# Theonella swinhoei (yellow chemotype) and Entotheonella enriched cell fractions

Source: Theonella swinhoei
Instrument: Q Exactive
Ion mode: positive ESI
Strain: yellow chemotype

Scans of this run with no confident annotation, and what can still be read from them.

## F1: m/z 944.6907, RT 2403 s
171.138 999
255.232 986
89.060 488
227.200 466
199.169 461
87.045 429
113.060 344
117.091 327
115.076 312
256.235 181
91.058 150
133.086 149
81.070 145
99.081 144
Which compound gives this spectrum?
Low-mass fragments fit 89.060 C4H9O2+, 87.045 C4H7O2+, 81.070 C6H9+.

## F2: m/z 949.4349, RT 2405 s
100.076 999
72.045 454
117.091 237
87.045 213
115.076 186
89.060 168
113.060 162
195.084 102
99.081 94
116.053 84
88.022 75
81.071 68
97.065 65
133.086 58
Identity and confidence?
Low-mass fragments fit 89.060 C4H9O2+, 87.045 C4H7O2+, 81.071 C6H9+, 72.045 C3H6NO+.

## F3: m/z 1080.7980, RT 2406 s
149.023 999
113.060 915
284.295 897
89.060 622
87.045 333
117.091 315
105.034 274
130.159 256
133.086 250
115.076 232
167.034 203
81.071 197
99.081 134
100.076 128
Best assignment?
Low-mass fragments fit 130.159 C8H20N+, 89.060 C4H9O2+, 87.045 C4H7O2+, 81.071 C6H9+.

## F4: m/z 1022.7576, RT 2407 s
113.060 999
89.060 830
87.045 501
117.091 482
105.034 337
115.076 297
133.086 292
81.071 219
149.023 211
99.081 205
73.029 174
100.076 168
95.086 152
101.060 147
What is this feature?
Best ion formula, uncertain: C51H108NO18+. This spectrum alone may not be enough to confirm it.
Fragment ions: 73.029: C3H5O2+; 81.071: C6H9+; 87.045: C4H7O2+; 89.060: C4H9O2+; 95.086: C7H11+; 99.081: C6H11O+; 101.060: C5H9O2+; 105.034: C7H5O+; 113.060: C6H9O2+; 115.076: C6H11O2+; 117.091: C6H13O2+

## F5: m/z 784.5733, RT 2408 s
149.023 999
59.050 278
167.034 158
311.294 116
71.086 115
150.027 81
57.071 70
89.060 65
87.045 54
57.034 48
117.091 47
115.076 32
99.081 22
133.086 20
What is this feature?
Low-mass fragments fit 89.060 C4H9O2+, 87.045 C4H7O2+, 71.086 C5H11+, 59.050 C3H7O+, 57.071 C4H9+.

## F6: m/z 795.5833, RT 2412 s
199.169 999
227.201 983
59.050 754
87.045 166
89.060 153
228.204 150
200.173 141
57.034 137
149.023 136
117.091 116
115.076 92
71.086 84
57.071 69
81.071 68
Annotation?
Best ion formula, uncertain: C42H83O13+. Another ion of the same compound would help confirm this.
Fragment ions: 57.034: C3H5O+; 57.071: C4H9+; 59.050: C3H7O+; 71.086: C5H11+; 81.071: C6H9+; 87.045: C4H7O2+; 89.060: C4H9O2+; 115.076: C6H11O2+; 117.091: C6H13O2+; 199.169: C12H23O2+; 227.201: C14H27O2+

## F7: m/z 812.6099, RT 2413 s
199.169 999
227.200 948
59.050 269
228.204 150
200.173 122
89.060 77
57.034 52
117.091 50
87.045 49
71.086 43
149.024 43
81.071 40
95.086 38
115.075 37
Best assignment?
Likely CCCCCCCCCCCC(=O)OCCOCCOCCOCCOCCOCCOCCOCCOCCOCCOC(=O)CCCCCCCCC or a close isomer (C42H82O13, [M+NH4]+). Likely class: Glycerolipids.
Ranked candidates for C42H82O13 [M+NH4]+: CCCCCCCCCCCC(=O)OCCOCCOCCOCCOCCOCCOCCOCCOCCOCCOC(=O)CCCCCCCCC (73%); other (27%)
Fragment ions: 57.034: C3H5O+; 59.050: C3H7O+; 71.086: C5H11+; 81.071: C6H9+; 87.045: C4H7O2+; 89.060: C4H9O2+; 117.091: C6H13O2+; 199.169: C12H23O2+; 227.200: C14H27O2+

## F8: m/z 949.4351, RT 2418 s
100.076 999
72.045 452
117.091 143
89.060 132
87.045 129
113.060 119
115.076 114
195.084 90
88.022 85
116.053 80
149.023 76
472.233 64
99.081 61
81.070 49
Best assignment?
Low-mass fragments fit 89.060 C4H9O2+, 87.045 C4H7O2+, 72.045 C3H6NO+.

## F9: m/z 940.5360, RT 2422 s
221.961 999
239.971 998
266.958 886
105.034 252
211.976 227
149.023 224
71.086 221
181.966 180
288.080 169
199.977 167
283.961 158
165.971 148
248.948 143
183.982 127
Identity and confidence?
Low-mass fragments fit 71.086 C5H11+.

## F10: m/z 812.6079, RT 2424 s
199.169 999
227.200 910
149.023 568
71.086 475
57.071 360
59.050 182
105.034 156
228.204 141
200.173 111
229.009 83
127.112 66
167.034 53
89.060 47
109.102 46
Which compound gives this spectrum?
[M+NH4]+ of C42H82O13; a weak lead is CCCCCCCCCCCC(=O)OCCOCCOCCOCCOCCOCCOCCOCCOCCOCCOC(=O)CCCCCCCCC or something close to it. This scan alone may not settle the call.
Ranked candidates for C42H82O13 [M+NH4]+: CCCCCCCCCCCC(=O)OCCOCCOCCOCCOCCOCCOCCOCCOCCOCCOC(=O)CCCCCCCCC (66%); other (34%)
Fragment ions: 57.071: C4H9+; 59.050: C3H7O+; 71.086: C5H11+; 89.060: C4H9O2+; 105.034: C7H5O+; 109.102: C8H13+; 127.112: C8H15O+; 167.034: C8H7O4+; 199.169: C12H23O2+; 227.200: C14H27O2+

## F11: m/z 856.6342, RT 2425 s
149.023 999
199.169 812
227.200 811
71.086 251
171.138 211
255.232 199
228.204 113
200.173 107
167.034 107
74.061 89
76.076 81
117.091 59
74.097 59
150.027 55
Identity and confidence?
Low-mass fragments fit 76.076 C3H10NO+, 74.097 C4H12N+, 74.061 C3H8NO+, 71.086 C5H11+.

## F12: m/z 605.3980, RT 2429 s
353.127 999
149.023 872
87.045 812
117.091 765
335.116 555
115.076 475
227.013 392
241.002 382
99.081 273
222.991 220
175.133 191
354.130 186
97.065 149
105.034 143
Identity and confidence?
Low-mass fragments fit 87.045 C4H7O2+.

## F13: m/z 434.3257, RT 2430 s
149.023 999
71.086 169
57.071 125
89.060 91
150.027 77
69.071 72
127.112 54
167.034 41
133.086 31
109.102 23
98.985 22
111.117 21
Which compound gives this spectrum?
Best ion formula, uncertain: C26H44NO4+.
Fragment ions: 57.071: C4H9+; 69.071: C5H9+; 71.086: C5H11+; 127.112: C8H15O+; 167.034: C8H7O4+

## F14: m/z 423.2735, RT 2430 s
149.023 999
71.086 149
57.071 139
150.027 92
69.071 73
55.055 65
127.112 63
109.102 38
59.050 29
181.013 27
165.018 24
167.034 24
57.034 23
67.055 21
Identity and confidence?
Likely formula C24H38O6 ([M+H]+, ion C24H39O6+). Likely class: Benzene and substituted derivatives.
Ranked candidates for C24H38O6 [M+H]+: bis(2-ethyl-1-hydroxyhexyl) benzene-1,4-dicarboxylate, CCCCC(CC)C(O)OC(=O)c1ccc(C(=O)OC(O)C(CC)CCCC)cc1 (6%); bis(2-ethylhexyl) benzene-1,3-dicarboperoxoate, CCCCC(CC)COOC(=O)c1cccc(C(=O)OOCC(CC)CCCC)c1 (3%); CCCCCCCCOOC(=O)c1ccccc1C(=O)OOCCCCCCCC (in silico) (3%); dioctan-2-yl benzene-1,2-dicarboperoxoate, CCCCCCC(C)OOC(=O)c1ccccc1C(=O)OOC(C)CCCCCC (3%); other (85%)
Fragment ions: 55.055: C4H7+; 57.071: C4H9+; 69.071: C5H9+; 71.086: C5H11+; 127.112: C8H15O+

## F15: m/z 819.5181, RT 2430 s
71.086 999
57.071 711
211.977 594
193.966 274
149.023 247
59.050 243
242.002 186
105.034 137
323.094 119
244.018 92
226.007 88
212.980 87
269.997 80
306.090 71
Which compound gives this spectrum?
Low-mass fragments fit 71.086 C5H11+, 59.050 C3H7O+, 57.071 C4H9+.

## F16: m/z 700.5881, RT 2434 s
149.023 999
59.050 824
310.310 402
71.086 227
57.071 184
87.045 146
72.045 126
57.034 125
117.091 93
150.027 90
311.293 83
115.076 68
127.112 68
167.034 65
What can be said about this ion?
Low-mass fragments fit 87.045 C4H7O2+, 72.045 C3H6NO+, 71.086 C5H11+, 59.050 C3H7O+, 57.071 C4H9+, 57.034 C3H5O+.

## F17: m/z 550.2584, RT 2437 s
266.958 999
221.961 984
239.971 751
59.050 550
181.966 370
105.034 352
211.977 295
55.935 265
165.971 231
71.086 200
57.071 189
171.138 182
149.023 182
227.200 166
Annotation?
Low-mass fragments fit 71.086 C5H11+, 59.050 C3H7O+, 57.071 C4H9+.

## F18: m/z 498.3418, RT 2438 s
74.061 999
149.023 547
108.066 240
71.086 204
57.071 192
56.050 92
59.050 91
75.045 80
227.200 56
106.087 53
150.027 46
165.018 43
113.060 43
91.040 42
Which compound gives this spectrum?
Low-mass fragments fit 108.066 C3H10NO3+, 106.087 C4H12NO2+, 75.045 C3H7O2+, 74.061 C3H8NO+, 71.086 C5H11+, 59.050 C3H7O+, 57.071 C4H9+, 56.050 C3H6N+.

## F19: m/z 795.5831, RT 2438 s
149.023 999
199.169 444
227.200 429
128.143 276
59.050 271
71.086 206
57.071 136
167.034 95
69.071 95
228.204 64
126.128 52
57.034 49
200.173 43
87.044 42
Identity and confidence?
Low-mass fragments fit 128.143 C8H18N+, 126.128 C8H16N+, 71.086 C5H11+, 69.071 C5H9+, 59.050 C3H7O+, 57.071 C4H9+.

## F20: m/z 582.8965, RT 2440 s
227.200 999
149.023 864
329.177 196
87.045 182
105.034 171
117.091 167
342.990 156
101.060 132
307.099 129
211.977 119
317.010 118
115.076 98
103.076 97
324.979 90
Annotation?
Low-mass fragments fit 87.045 C4H7O2+.

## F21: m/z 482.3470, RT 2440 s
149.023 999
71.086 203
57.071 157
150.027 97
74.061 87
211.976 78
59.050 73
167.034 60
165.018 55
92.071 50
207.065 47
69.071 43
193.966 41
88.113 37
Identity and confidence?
Low-mass fragments fit 92.071 C3H10NO2+, 74.061 C3H8NO+, 71.086 C5H11+, 59.050 C3H7O+, 57.071 C4H9+.

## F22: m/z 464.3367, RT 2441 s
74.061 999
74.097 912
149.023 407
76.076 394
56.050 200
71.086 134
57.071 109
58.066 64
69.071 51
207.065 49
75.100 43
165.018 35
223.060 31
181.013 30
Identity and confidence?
Low-mass fragments fit 76.076 C3H10NO+, 74.097 C4H12N+, 74.061 C3H8NO+, 71.086 C5H11+, 69.071 C5H9+, 58.066 C3H8N+, 57.071 C4H9+, 56.050 C3H6N+.

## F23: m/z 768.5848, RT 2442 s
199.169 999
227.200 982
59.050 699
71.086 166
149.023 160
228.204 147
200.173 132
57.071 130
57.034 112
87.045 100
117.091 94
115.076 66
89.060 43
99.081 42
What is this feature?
Low-mass fragments fit 87.045 C4H7O2+, 71.086 C5H11+, 59.050 C3H7O+, 57.071 C4H9+, 57.034 C3H5O+.

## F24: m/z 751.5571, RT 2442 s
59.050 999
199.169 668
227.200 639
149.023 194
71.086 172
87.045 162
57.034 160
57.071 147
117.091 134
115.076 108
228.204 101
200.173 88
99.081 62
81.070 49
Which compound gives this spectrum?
Candidate ion formulas, none certain: C40H79O12+ 0.09. Low-mass fragments fit 87.045 C4H7O2+, 71.086 C5H11+, 59.050 C3H7O+, 57.071 C4H9+, 57.034 C3H5O+.

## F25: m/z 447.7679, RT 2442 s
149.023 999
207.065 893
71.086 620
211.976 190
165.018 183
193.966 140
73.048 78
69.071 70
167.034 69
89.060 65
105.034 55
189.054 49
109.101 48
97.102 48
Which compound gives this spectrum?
Low-mass fragments fit 89.060 C4H9O2+, 71.086 C5H11+, 69.071 C5H9+.

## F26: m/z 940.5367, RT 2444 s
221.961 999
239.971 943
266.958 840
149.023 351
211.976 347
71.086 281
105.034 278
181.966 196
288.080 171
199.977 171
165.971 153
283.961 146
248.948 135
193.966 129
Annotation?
Low-mass fragments fit 71.086 C5H11+.

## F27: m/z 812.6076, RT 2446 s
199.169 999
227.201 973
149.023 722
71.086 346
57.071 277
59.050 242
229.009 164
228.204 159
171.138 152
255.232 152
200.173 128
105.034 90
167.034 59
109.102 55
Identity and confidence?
Low-mass fragments fit 71.086 C5H11+, 59.050 C3H7O+, 57.071 C4H9+.

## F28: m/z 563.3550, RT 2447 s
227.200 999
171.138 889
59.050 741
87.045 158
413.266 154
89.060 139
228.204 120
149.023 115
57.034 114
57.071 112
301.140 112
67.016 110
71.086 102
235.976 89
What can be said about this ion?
Candidate ion formulas, none certain: C30H52NaO8+ 0.11. Low-mass fragments fit 89.060 C4H9O2+, 87.045 C4H7O2+, 71.086 C5H11+, 59.050 C3H7O+, 57.071 C4H9+, 57.034 C3H5O+.

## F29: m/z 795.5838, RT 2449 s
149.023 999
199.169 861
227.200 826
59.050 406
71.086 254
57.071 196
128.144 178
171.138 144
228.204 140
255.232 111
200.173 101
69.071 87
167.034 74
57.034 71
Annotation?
Low-mass fragments fit 128.144 C8H18N+, 71.086 C5H11+, 69.071 C5H9+, 59.050 C3H7O+, 57.071 C4H9+, 57.034 C3H5O+.
